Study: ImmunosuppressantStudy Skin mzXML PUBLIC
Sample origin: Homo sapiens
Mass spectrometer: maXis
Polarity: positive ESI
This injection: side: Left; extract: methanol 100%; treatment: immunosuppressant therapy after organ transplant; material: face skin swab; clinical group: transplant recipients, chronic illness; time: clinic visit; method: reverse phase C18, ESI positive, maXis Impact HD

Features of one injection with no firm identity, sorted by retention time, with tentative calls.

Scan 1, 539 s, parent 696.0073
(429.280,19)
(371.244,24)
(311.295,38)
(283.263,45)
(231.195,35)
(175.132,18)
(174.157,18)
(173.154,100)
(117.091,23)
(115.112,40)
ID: By mass alone: 117.091 C6H13O2+, 115.112 C7H15O+.

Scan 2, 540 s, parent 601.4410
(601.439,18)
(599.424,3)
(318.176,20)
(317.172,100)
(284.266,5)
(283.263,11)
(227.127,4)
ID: Ion C35H62NaO6+, likely [M+Na]+ of C35H62O6; structure open. Another ion of the same compound would help confirm this. (p = 0.71).
Peaks: 317.172 C17H26NaO4+; 601.439 C35H62NaO6+ precursor

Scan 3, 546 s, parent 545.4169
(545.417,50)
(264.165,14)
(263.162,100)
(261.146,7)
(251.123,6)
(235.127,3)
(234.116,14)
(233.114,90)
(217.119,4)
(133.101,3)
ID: Tentative composition C34H57O5+. This scan alone may not settle the call.

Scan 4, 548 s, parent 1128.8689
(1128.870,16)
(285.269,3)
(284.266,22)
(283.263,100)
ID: Tentative composition C60H122NO17+. (p = 0.50).
Ranked candidates for C60H118O17 [M+NH4]+: CCCCCCCCCCCCCCCC(=O)OCCOCCOCCOCCOCCOCCOCCOCCOCCOCCOCCOCCOCCOCCOC(=O)CCCCCCCCCCCCCCC (in silico): 0.14; none of these: 0.86

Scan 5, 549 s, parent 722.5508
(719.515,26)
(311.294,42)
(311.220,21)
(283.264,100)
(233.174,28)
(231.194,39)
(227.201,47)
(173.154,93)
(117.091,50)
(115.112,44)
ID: By mass alone: 173.154 C10H21O2+, 115.112 C7H15O+.

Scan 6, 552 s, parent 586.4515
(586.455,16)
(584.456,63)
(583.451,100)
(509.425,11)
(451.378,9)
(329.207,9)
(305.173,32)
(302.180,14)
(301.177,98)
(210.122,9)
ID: No annotation.

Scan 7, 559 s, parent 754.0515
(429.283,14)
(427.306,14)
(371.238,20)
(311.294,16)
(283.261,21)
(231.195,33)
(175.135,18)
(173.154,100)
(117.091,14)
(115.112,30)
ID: By mass alone: 115.112 C7H15O+.

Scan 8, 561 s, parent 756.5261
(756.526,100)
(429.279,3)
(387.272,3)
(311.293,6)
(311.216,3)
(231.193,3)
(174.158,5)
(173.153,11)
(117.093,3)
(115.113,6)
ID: By mass alone: 115.113 C7H15O+.

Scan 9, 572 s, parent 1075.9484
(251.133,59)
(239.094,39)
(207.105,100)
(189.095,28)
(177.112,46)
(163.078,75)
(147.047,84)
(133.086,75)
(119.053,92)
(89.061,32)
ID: By mass alone: 89.061 C4H9O2+.

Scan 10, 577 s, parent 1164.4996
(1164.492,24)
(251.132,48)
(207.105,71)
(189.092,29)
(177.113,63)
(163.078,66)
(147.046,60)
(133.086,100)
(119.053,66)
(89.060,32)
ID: By mass alone: 89.060 C4H9O2+.

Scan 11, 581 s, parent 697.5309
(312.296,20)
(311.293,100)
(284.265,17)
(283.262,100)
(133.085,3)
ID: Ranked ion formulas (unconfirmed): C44H74O4P+ (score 0.14, explains 78%).

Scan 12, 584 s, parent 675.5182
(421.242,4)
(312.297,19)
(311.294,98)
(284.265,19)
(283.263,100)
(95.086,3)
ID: Ranked ion formulas (unconfirmed): C41H71O7+ (score 0.55, explains 66%). The first would be C41H70O7 as [M+H]+.

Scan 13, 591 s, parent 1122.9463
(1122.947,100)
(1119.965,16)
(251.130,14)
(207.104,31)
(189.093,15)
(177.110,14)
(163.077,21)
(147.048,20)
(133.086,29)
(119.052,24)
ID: No confident match or formula.
